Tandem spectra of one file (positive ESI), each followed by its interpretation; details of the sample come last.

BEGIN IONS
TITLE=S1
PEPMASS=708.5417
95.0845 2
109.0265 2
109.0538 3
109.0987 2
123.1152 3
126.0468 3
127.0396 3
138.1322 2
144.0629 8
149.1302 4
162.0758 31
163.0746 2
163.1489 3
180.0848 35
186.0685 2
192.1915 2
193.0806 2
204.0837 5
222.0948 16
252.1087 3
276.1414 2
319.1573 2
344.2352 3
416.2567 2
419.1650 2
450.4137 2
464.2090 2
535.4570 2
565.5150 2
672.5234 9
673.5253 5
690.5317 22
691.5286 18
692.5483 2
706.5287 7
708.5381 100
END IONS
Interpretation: Likely Bacteriohopanetetrol carbapseudopentose ether, CC(CCC(O)C(O)C(O)COC1C(N)C(O)C(O)C1(O)CO)C1CCC2(C)C1CCC1(C)C2CCC2C3(C)CCCC(C)(C)C3CCC21C or a close isomer (C41H73NO8, [M+H]+). Class: Prenol lipids. (p = 0.82). Eluted at 7.5 min.
Ranked candidates for C41H73NO8 [M+H]+: 45% Bacteriohopanetetrol carbapseudopentose ether, CC(CCC(O)C(O)C(O)COC1C(N)C(O)C(O)C1(O)CO)C1CCC2(C)C1CCC1(C)C2CCC2C3(C)CCCC(C)(C)C3CCC21C | 5% Bacteriohopanetetrol glucosamine, CC(CCC(O)C(O)C(O)COC1OC(CO)C(O)C(O)C1N)C1CCC2(C)C1CCC1(C)C2CCC2C3(C)CCCC(C)(C)C3CCC21C | 50% none of these
Assigned peaks: 95.0845 C7H11+ | 123.1152 C9H15+ | 127.0396 C6H7O3+ | 162.0758 C6H12NO4+ | 163.0746 C10H11O2+ | 163.1489 C12H19+ | 180.0848 C6H14NO5+ | 222.0948 C8H16NO6+ | 252.1087 C9H18NO7+ | 276.1414 C12H22NO6+ | 344.2352 C25H30N+ | 535.4570 C30H63O7+ | 565.5150 C36H69O4+ | 672.5234 C41H70NO6+ | 690.5317 C41H72NO7+ | 708.5381 precursor

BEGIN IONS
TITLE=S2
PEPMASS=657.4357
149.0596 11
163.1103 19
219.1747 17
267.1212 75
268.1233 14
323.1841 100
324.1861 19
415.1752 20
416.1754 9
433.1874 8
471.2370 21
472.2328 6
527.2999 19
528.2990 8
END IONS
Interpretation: [M+H]+ of C39H60O8; best candidate, uncertain: CC(C)(C)c1cc(CCC(=O)OCC(CO)(CO)COC(=O)CCc2cc(C(C)(C)C)c(O)c(C(C)(C)C)c2)cc(C(C)(C)C)c1O. Class: Benzene and substituted derivatives. (p = 0.64). Eluted at 7.5 min.
Ranked candidates for C39H60O8 [M+H]+: 64% CC(C)(C)c1cc(CCC(=O)OCC(CO)(CO)COC(=O)CCc2cc(C(C)(C)C)c(O)c(C(C)(C)C)c2)cc(C(C)(C)C)c1O | 7% CC(C)(C)c1cc(CCC(=O)OCC(C)(COC(=O)CCc2cc(C(C)(C)C)c(O)c(C(C)(C)C)c2)C(O)O)cc(C(C)(C)C)c1O | 29% none of these
Assigned peaks: 149.0596 C9H9O2+ | 163.1103 C11H15O+ | 219.1747 C15H23O+ | 267.1212 C14H19O5+ | 323.1841 C18H27O5+ | 415.1752 C23H27O7+ | 433.1874 C23H29O8+ | 471.2370 C27H35O7+ | 527.2999 C31H43O7+

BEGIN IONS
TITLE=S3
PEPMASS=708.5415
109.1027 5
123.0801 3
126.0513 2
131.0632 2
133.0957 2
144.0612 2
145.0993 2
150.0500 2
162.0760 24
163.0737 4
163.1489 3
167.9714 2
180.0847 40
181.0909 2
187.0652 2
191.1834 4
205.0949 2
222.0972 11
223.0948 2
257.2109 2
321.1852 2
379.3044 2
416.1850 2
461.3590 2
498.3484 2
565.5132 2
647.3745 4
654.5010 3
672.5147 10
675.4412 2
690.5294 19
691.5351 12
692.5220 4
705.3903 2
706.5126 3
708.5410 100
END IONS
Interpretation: [M+H]+ of C41H73NO8; best candidate, uncertain: Bacteriohopanetetrol carbapseudopentose ether, CC(CCC(O)C(O)C(O)COC1C(N)C(O)C(O)C1(O)CO)C1CCC2(C)C1CCC1(C)C2CCC2C3(C)CCCC(C)(C)C3CCC21C. Class: Prenol lipids. (p = 0.50). Eluted at 7.5 min.
Ranked candidates for C41H73NO8 [M+H]+: 50% Bacteriohopanetetrol carbapseudopentose ether, CC(CCC(O)C(O)C(O)COC1C(N)C(O)C(O)C1(O)CO)C1CCC2(C)C1CCC1(C)C2CCC2C3(C)CCCC(C)(C)C3CCC21C | 4% Bacteriohopanetetrol glucosamine, CC(CCC(O)C(O)C(O)COC1OC(CO)C(O)C(O)C1N)C1CCC2(C)C1CCC1(C)C2CCC2C3(C)CCCC(C)(C)C3CCC21C | 46% none of these
Assigned peaks: 123.0801 C8H11O+ | 162.0760 C6H12NO4+ | 163.0737 C10H11O2+ | 163.1489 C12H19+ | 180.0847 C6H14NO5+ | 222.0972 C8H16NO6+ | 223.0948 C12H15O4+ | 257.2109 C15H29O3+ | 321.1852 C22H25O2+ | 379.3044 C20H43O6+ | 461.3590 C29H49O4+ | 565.5132 C36H69O4+ | 672.5147 C41H70NO6+ | 690.5294 C41H72NO7+ | 708.5410 precursor

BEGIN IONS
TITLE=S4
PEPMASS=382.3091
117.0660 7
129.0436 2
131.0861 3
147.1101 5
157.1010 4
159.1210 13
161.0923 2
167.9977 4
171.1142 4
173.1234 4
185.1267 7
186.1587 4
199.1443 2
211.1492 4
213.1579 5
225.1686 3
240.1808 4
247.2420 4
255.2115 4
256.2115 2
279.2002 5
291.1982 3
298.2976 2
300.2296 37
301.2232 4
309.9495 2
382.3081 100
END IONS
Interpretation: Ion formula probably C26H40NO+. Eluted at 7.6 min.

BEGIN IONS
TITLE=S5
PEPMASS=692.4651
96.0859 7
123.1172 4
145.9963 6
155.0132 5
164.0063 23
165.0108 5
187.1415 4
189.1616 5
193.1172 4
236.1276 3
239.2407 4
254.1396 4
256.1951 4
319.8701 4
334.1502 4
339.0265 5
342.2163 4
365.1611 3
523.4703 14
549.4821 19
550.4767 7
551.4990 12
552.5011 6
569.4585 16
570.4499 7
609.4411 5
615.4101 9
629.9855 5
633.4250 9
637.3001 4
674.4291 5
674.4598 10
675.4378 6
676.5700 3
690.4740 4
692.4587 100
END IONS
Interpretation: Losses from the precursor: NH3 to 675.4378. By mass alone: 123.1172 C9H15+. Eluted at 7.6 min.

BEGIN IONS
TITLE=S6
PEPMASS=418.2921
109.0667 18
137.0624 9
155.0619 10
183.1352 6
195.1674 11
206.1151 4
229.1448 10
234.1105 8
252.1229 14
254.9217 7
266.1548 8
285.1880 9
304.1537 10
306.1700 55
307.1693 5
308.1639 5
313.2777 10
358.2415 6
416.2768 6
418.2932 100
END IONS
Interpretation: Ion formula probably C23H41NNaO4+. Another ion of the same compound would help confirm this. Eluted at 7.6 min.

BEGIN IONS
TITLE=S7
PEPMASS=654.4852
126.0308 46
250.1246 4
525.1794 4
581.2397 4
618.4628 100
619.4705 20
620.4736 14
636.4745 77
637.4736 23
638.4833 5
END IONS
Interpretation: Losses from the precursor: H2O to 636.4745, 2 H2O to 618.4628. Eluted at 7.6 min.

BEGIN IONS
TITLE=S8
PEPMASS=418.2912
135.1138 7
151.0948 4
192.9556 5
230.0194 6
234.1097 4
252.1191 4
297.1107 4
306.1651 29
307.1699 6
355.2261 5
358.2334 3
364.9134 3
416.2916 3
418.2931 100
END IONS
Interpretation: Ion formula probably C23H41NNaO4+. Another ion of the same compound would help confirm this. (p = 0.73). Eluted at 7.6 min.
Assigned peaks: 151.0948 C6H15O4+ | 234.1097 C11H17NNaO3+ | 252.1191 C11H19NNaO4+ | 306.1651 C15H25NNaO4+ | 358.2334 C20H33NNaO3+ | 418.2931 precursor

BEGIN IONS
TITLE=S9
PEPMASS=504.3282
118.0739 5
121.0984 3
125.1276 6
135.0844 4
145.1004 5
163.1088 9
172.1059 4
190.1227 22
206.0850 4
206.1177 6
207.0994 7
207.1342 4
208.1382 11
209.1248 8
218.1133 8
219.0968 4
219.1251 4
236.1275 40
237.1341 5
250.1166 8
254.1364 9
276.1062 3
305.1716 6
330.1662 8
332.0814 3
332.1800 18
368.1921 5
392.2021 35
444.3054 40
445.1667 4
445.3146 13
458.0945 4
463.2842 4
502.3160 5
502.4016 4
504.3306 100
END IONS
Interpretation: Losses from the precursor: C2H4O2 to 444.3054. Eluted at 7.7 min.

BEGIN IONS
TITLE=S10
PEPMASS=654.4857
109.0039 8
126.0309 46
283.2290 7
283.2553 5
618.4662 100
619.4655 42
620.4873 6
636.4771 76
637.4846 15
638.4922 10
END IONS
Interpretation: Losses from the precursor: H2O to 636.4771, 2 H2O to 618.4662. Eluted at 7.7 min.

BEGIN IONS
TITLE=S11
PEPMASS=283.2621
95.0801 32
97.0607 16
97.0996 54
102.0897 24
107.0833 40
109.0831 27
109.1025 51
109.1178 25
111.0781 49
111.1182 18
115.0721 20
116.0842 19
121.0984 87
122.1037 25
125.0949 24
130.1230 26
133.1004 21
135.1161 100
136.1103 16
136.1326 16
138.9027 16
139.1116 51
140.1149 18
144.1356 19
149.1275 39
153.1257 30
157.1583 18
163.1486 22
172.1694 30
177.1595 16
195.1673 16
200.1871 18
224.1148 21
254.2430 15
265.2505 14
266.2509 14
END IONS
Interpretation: Ion formula C18H35O2+; adduct and structure open. Some main peaks are unassigned, so the spectrum may be mixed. Eluted at 7.8 min.

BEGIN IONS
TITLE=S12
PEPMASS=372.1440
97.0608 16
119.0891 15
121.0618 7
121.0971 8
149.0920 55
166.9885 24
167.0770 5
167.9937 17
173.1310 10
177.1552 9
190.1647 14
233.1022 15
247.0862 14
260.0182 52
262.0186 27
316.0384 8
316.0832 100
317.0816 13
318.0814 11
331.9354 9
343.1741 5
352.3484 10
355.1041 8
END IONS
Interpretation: Likely formula C21H25NOS2 ([M+H]+, ion C21H26NOS2+). Class: Benzothiazoles. This scan alone may not settle the call. (p = 0.89). Eluted at 7.8 min.
Ranked candidates for C21H25NOS2 [M+H]+: 8% CC(C)(C)c1cc(Sc2nc3ccccc3s2)cc(C(C)(C)C)c1O (in silico) | 4% CC(C)(C)c1cc(Sc2nc3ccccc3s2)c(O)c(C(C)(C)C)c1 (in silico) | 88% none of these
Assigned peaks: 119.0891 C6H15S+ | 167.9937 C7H6NS2+ | 173.1310 C13H17+ | 233.1022 C11H21OS2+ | 260.0182 C13H10NOS2+ | 316.0832 C17H18NOS2+

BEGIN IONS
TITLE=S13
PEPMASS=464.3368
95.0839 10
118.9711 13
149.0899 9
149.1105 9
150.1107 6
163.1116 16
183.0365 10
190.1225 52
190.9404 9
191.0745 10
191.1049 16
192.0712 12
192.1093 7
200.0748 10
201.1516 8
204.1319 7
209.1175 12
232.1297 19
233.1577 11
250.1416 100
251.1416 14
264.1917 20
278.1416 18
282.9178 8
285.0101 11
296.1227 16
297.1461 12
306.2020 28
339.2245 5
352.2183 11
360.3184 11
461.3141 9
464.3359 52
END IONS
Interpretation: Ion formula probably C27H46NO5+. (p = 0.58). Eluted at 7.9 min.
Assigned peaks: 95.0839 C7H11+ | 163.1116 C11H15O+ | 190.1225 C12H16NO+ | 191.1049 C12H15O2+ | 209.1175 C12H17O3+ | 250.1416 C14H20NO3+ | 251.1416 C18H19O+ | 464.3359 precursor

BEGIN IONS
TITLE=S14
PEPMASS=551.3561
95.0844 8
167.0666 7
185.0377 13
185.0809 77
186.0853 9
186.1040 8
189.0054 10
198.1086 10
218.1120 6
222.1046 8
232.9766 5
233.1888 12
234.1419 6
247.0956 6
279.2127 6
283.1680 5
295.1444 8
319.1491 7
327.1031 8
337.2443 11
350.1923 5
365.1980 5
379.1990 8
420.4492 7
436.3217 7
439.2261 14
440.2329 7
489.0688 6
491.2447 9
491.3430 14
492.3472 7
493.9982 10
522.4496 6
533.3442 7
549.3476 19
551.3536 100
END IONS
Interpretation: Likely formula C29H52O8 ([M+Na]+, ion C29H52NaO8+). This scan alone may not settle the call. (p = 0.79). Eluted at 8.1 min.
Assigned peaks: 95.0844 C7H11+ | 167.0666 C7H12NaO3+ | 185.0809 C9H13O4+ | 319.1491 C16H24NaO5+ | 327.1031 C13H20NaO8+ | 439.2261 C21H36NaO8+ | 533.3442 C29H50NaO7+ | 551.3536 precursor

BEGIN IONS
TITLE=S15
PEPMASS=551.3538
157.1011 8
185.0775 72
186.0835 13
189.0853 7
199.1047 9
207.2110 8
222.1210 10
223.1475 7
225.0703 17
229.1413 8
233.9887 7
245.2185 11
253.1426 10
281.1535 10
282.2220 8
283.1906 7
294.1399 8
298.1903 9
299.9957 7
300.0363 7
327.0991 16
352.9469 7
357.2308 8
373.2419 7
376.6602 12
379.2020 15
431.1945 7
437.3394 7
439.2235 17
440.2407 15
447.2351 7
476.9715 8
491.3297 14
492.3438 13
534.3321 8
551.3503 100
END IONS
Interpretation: Likely formula C29H52O8 ([M+Na]+, ion C29H52NaO8+). This scan alone may not settle the call. (p = 0.79). Eluted at 8.1 min.
Assigned peaks: 157.1011 C12H13+ | 185.0775 C7H14NaO4+ | 207.2110 C15H27+ | 223.1475 C17H19+ | 281.1535 C19H21O2+ | 283.1906 C16H27O4+ | 491.3297 C27H48NaO6+ | 551.3503 precursor

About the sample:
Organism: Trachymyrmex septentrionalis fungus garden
MS platform: maXis
Method: C18 UHPLC, maXis Q-TOF ESI
Material: fungus garden
Extract: DCM:MeOH 2:1
Study: 20180213 NSF FGA metadata MassIVE
Keywords: Fungus-growing Ants, Trachymyrmex septentrionalis
